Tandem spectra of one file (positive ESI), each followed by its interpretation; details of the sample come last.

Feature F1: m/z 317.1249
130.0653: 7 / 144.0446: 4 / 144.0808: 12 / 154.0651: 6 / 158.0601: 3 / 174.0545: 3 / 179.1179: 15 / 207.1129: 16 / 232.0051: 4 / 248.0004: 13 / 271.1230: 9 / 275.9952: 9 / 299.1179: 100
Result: Fragments with one fitting formula: 144.0808 C10H10N+, 130.0653 C9H8N+. Observed at 222 s.

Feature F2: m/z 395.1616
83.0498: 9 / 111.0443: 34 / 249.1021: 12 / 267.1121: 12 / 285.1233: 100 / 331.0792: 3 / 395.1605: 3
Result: Tentative formulas, best first: C22H23N2O5+ (score 0.13, explains 79%). Fragments with one fitting formula: 111.0443 C6H7O2+, 83.0498 C5H7O+. Observed at 222 s.

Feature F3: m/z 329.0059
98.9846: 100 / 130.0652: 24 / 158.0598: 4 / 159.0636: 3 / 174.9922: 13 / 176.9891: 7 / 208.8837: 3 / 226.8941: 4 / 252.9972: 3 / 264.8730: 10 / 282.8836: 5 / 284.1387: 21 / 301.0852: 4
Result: Reads as inorganic or metal-containing ion. This scan alone may not settle the call. Observed at 223 s.

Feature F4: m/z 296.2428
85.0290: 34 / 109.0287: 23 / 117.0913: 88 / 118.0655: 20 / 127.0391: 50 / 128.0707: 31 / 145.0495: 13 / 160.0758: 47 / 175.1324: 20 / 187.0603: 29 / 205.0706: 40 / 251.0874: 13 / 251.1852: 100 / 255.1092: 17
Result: Best ion formula, uncertain: C14H34NO5+. This scan alone may not settle the call. Observed at 223 s.

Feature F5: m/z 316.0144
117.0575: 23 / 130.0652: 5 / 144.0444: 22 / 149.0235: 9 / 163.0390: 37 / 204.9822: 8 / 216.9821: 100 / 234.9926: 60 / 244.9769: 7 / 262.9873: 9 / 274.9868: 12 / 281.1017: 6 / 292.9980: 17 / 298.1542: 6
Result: Reads as calcium adduct ion (CaC10H13N2O5Cl+). Observed at 224 s.

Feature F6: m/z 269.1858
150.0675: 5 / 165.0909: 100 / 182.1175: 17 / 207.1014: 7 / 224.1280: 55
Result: Best ion formula, uncertain: C14H25N2O3+. This scan alone may not settle the call. Observed at 225 s.
Peak assignments: 224.1280 C12H18NO3+; 182.1175 C10H16NO2+; 165.0909 C10H13O2+

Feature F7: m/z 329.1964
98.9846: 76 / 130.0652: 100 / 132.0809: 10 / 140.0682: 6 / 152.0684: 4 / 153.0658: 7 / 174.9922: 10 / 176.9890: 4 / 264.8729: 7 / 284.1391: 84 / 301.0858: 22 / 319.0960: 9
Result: Neutral losses: C2H7N to 284.1391. Fragments with one fitting formula: 132.0809 C9H10N+, 130.0652 C9H8N+. Observed at 225 s.

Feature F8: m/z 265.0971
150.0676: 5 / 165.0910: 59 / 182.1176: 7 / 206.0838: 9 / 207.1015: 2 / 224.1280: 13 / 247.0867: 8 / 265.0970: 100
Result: Likely formula C16H12N2O2 ([M+H]+, ion C16H13N2O2+). Observed at 226 s.

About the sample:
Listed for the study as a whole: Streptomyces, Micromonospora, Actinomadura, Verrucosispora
Acquired on: Q Exactive
Run details: method: Q Exactive, C18, positive mode; medium: medium A1; strain: PTE-027; material: bacterial culture crude extract; extract: ethyl acetate; time: 7 days
Study: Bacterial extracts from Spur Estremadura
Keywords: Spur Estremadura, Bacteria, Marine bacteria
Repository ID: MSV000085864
